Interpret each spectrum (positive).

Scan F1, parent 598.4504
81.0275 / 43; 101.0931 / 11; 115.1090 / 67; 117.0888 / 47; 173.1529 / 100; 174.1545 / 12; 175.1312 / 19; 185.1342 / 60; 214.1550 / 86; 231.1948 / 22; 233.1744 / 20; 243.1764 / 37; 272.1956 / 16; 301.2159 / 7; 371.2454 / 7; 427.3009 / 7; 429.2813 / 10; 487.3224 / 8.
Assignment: C30H64NO10+; most likely C30H60O10 as [M+NH4]+. No structure assigned. A better scan would help confirm this. (p = 0.71). Retention time: 376 s.
Peak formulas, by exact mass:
- 301.2159 C20H29O2+
- 233.1744 C12H25O4+
- 231.1948 C13H27O3+
- 175.1312 C9H19O3+
- 173.1529 C10H21O2+
- 117.0888 C6H13O2+

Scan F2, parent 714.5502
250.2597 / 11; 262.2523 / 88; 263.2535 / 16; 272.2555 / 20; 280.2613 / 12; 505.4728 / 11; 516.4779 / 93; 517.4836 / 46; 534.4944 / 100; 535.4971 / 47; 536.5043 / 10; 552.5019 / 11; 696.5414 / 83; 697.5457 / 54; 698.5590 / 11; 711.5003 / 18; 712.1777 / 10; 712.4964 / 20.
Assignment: A weak lead: HexCer 34:2;O3, C40H75NO9, [M+H]+. (p = 0.58). Retention time: 365 s.
Peak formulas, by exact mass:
- 696.5414 C40H74NO8+
- 536.5043 C34H66NO3+
- 517.4836 C31H65O5+
- 516.4779 C34H62NO2+
- 505.4728 C37H61+
- 280.2613 C18H34NO+
- 272.2555 C16H34NO2+
- 262.2523 C18H32N+

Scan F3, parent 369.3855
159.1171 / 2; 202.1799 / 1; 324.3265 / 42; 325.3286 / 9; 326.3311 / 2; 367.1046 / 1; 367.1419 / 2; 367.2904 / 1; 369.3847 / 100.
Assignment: Likely Stearamidopropyl dimethylamine, CCCCCCCCCCCCCCCCCC(=O)NCCCN(C)C or a close isomer (C23H48N2O, [M+H]+). A better scan would help confirm this. (p = 0.76). Retention time: 361 s.
Ranked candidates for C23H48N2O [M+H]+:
- Stearamidopropyl dimethylamine, CCCCCCCCCCCCCCCCCC(=O)NCCCN(C)C 0.76
- not listed 0.24
Peak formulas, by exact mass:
- 369.3847 precursor
- 324.3265 C21H42NO+

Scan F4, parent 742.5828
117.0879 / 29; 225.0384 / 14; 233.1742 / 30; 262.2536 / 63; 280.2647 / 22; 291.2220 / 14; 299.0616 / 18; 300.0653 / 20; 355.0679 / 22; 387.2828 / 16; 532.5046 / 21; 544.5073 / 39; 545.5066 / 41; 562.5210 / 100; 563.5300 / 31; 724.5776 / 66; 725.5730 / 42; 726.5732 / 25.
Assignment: Probably HexCer 36:2;O3, C42H79NO9, as [M+H]+. (p = 0.75). Retention time: 389 s.
Peak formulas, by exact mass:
- 562.5210 C36H68NO3+
- 544.5073 C36H66NO2+
- 532.5046 C35H66NO2+
- 280.2647 C18H34NO+
- 262.2536 C18H32N+
- 233.1742 C12H25O4+
- 225.0384 C10H9O6+

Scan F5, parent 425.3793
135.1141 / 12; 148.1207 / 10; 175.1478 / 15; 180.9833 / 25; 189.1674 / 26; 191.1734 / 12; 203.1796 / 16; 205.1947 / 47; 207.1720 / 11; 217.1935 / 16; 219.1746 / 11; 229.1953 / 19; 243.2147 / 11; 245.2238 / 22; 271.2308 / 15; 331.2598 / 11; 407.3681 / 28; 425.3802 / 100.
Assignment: Tentative composition C30H49O+. (p = 0.78). Retention time: 390 s.
Peak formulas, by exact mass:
- 425.3802 precursor
- 407.3681 C30H47+
- 245.2238 C18H29+
- 229.1953 C17H25+
- 219.1746 C15H23O+
- 217.1935 C16H25+
- 207.1720 C14H23O+
- 205.1947 C15H25+
- 203.1796 C15H23+
- 175.1478 C13H19+

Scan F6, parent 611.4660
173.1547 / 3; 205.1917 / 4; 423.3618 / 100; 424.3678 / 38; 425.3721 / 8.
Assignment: C39H63O5+; most likely C39H62O5 as [M+H]+. No structure assigned. Class: Prenol lipids. (p = 0.86). Retention time: 373 s.
Peak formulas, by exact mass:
- 423.3618 C30H47O+

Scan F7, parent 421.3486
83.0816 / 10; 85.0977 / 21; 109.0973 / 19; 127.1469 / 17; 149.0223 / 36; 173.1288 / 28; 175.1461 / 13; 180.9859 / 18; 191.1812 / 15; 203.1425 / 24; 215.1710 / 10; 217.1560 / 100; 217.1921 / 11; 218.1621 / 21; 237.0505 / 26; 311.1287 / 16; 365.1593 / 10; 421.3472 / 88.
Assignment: Tentative composition C30H45O+. A better scan would help confirm this. Retention time: 371 s.

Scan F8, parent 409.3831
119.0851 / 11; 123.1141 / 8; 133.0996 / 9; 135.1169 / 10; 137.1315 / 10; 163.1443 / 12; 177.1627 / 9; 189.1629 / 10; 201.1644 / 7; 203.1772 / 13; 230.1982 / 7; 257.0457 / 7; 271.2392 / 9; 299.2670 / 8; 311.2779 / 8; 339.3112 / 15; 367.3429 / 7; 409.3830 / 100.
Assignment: Tentative composition C30H49+. A better scan would help confirm this. Retention time: 394 s.

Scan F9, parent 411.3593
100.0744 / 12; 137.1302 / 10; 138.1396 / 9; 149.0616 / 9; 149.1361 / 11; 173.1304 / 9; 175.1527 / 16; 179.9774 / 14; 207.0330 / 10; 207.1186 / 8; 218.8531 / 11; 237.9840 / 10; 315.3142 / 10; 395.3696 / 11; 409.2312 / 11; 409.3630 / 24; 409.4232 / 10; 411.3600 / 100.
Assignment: Tentative composition C29H47O+. A better scan would help confirm this. Retention time: 397 s.

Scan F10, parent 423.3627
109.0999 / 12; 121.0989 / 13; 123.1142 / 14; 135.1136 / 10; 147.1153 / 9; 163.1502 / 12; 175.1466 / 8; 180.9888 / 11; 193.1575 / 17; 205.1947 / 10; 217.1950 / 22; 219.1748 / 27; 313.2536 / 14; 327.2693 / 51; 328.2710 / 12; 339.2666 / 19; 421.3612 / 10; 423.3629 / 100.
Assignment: C30H47O+; most likely C30H46O as [M+H]+. No structure assigned. (p = 0.81). Retention time: 361 s.
Peak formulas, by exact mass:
- 339.2666 C24H35O+
- 327.2693 C23H35O+
- 313.2536 C22H33O+
- 219.1748 C15H23O+
- 217.1950 C16H25+
- 205.1947 C15H25+
- 193.1575 C13H21O+
- 175.1466 C13H19+
- 147.1153 C11H15+
- 121.0989 C9H13+
- 109.0999 C8H13+

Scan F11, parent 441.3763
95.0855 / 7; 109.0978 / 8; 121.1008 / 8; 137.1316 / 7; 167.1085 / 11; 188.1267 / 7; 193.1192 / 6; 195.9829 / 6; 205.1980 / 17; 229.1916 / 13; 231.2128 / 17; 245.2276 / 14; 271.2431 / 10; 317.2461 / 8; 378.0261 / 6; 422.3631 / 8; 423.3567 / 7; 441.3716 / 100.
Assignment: The ion is C30H49O2+. A better scan would help confirm this. Retention time: 364 s.

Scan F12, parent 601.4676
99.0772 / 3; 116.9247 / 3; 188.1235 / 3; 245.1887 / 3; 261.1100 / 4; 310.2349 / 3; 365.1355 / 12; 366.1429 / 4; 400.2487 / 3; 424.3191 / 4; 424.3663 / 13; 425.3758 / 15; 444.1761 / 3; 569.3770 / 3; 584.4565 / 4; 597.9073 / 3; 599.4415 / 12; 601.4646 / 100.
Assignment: The ion is C32H66NaO8+. Another ion of the same compound would help confirm this. Retention time: 364 s.

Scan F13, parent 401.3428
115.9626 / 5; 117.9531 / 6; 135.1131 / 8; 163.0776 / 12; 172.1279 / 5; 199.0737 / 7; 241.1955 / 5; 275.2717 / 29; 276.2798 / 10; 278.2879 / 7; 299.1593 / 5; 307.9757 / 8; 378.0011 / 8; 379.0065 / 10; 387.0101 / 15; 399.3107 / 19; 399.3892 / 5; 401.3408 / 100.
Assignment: Tentative composition C27H45O2+. A better scan would help confirm this. Retention time: 363 s.

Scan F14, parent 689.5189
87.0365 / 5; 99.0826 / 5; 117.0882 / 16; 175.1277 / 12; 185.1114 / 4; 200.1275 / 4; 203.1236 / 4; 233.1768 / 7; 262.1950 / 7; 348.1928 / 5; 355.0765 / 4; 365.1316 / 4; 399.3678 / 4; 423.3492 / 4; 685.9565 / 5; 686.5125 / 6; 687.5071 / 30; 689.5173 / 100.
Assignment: Tentative composition C36H74NaO10+. Another ion of the same compound would help confirm this. Retention time: 362 s.

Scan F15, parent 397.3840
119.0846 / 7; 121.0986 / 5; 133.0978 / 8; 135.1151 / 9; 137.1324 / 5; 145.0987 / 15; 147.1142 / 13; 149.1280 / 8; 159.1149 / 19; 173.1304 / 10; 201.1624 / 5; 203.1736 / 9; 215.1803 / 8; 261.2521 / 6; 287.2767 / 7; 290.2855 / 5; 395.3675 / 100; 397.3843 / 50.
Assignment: Tentative composition C29H49+. A better scan would help confirm this. Retention time: 359 s.

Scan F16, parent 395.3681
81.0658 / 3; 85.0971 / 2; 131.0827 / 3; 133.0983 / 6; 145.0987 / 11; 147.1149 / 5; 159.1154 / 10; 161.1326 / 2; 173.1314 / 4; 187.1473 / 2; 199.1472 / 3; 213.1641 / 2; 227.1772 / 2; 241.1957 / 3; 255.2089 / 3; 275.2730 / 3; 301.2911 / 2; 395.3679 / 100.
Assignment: Tentative composition C29H47+. (p = 0.88). Retention time: 360 s.
Ranked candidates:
- Ikshusterol, CCC(CCC(C)C1CCC2C3C(O)C=C4CC(O)CCC4(C)C3CCC12C)C(C)C as [M+H-2H2O]+ 0.19
- Stigmast-4-ene-3,6-diol, CCC(CCC(C)C1CCC2C3CC(O)C4=CC(O)CCC4(C)C3CCC12C)C(C)C as [M+H-2H2O]+ 0.04
- CCC(CCC(C)C1CCC2C3C=CC4=CC=CCC4(C)C3CCC12C)C(C)C as [M+H]+ 0.04
- not listed 0.73
Peak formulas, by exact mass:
- 395.3679 precursor
- 275.2730 C20H35+
- 255.2089 C19H27+
- 241.1957 C18H25+
- 227.1772 C17H23+
- 213.1641 C16H21+
- 199.1472 C15H19+
- 187.1473 C14H19+
- 173.1314 C13H17+
- 161.1326 C12H17+
- 159.1154 C12H15+
- 147.1149 C11H15+
- 145.0987 C11H13+

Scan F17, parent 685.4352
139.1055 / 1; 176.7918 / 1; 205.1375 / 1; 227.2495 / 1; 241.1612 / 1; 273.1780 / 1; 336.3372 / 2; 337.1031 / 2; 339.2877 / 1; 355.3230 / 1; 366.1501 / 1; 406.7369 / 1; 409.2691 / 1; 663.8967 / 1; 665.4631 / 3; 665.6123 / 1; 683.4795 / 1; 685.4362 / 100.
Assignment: The ion is C42H63NaO4P+. Another ion of the same compound would help confirm this. Retention time: 382 s.

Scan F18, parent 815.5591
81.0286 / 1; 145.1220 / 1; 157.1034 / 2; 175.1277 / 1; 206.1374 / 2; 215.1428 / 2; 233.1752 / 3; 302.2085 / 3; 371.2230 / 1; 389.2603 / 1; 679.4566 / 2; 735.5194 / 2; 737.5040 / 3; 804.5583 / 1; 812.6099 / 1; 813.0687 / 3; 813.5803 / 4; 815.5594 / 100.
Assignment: Tentative composition C46H81NaO8P+. Another ion of the same compound would help confirm this. Retention time: 381 s.

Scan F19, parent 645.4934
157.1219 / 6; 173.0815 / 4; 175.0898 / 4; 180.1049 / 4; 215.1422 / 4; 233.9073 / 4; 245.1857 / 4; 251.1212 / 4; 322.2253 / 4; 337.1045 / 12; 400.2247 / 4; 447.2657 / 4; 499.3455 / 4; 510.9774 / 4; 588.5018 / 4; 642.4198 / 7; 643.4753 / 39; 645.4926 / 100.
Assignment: Tentative composition C34H70NaO9+. Another ion of the same compound would help confirm this. Retention time: 363 s.

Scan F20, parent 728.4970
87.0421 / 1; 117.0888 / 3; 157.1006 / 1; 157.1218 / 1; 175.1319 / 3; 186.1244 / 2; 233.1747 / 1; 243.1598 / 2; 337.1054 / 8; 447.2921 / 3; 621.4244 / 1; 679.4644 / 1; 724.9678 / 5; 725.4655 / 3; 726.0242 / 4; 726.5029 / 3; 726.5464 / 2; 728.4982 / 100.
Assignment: Fragments with one fitting formula: 157.1006 C12H13+, 87.0421 C4H7O2+. Retention time: 357 s.

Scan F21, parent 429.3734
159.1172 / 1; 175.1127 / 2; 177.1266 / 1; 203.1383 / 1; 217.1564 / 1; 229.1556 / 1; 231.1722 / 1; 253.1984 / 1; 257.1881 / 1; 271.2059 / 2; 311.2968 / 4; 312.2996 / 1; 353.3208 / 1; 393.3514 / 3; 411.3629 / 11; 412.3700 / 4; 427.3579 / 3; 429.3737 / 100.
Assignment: C29H49O2+; most likely C29H48O2 as [M+H]+. No structure assigned. (p = 0.82). Retention time: 365 s.
Ranked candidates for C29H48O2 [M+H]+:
- Stigmastane-3,6-dione, CCC(CCC(C)C1CCC2C3CC(=O)C4CC(=O)CCC4(C)C3CCC12C)C(C)C 0.35
- CCC(CCC(C)C1CCC2C3C(=O)C=C4CC(O)CCC4(C)C3CCC12C)C(C)C 0.23
- CCC(CCC(C)C1CCC2C3C(=O)C(=O)C4CCCCC4(C)C3CCC12C)C(C)C 0.04
- CCC(CCC(C)C1CCC2C3C(=O)C=C4CCC(O)CC4(C)C3CCC12C)C(C)C 0.04
- not listed 0.34
Peak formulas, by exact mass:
- 429.3737 precursor
- 411.3629 C29H47O+
- 393.3514 C29H45+
- 353.3208 C26H41+
- 271.2059 C19H27O+
- 257.1881 C18H25O+
- 231.1722 C16H23O+
- 229.1556 C16H21O+
- 217.1564 C15H21O+
- 177.1266 C12H17O+
- 175.1127 C12H15O+
- 159.1172 C12H15+

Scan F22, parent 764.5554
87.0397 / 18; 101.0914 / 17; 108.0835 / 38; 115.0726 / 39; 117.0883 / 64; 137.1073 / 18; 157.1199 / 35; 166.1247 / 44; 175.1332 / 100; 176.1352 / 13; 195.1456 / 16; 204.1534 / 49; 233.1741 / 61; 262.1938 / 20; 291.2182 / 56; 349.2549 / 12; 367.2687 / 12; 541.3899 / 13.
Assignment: Tentative composition C42H79NNaO9+. Another ion of the same compound would help confirm this. (p = 0.53). Retention time: 370 s.
Peak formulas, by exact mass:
- 367.2687 C18H39O7+
- 349.2549 C18H37O6+
- 233.1741 C12H25O4+
- 175.1332 C9H19O3+
- 157.1199 C9H17O2+

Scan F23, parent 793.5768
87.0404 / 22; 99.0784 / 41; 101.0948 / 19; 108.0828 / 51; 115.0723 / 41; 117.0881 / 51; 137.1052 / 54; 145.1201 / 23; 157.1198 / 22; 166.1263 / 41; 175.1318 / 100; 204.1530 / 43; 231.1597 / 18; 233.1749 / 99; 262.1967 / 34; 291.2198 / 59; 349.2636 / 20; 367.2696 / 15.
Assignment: Tentative composition C46H82O8P+. Another ion of the same compound would help confirm this. (p = 0.51). Retention time: 381 s.
Peak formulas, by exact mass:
- 233.1749 C12H25O4+
- 231.1597 C12H23O4+
- 175.1318 C9H19O3+
- 157.1198 C9H17O2+
- 145.1201 C8H17O2+
- 101.0948 C6H13O+
- 99.0784 C6H11O+

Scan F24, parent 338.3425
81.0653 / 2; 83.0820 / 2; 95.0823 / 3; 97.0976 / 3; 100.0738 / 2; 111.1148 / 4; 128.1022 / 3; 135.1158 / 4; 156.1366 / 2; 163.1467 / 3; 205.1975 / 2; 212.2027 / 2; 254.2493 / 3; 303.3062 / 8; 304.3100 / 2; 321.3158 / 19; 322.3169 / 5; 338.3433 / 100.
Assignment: Probably FA 22:1 amide, C22H43NO, as [M+H]+. (p = 0.87). Retention time: 357 s.
Peak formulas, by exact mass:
- 338.3433 precursor
- 321.3158 C22H41O+
- 303.3062 C22H39+
- 163.1467 C12H19+
- 156.1366 C9H18NO+
- 135.1158 C10H15+
- 111.1148 C8H15+
- 100.0738 C5H10NO+

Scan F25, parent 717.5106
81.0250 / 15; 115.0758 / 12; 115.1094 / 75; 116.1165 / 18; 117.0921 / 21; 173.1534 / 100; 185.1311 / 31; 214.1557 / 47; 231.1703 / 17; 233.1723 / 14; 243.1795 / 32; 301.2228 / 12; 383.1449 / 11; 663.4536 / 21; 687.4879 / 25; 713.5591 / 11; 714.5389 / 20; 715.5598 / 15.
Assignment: Fragments with one fitting formula: 117.0921 C6H13O2+, 116.1165 C5H14N3+. Retention time: 408 s.

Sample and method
Species: Homo sapiens
Mass spectrometer: maXis
Material: skin
Clinical group: healthy
Data set: DrugMetabolism
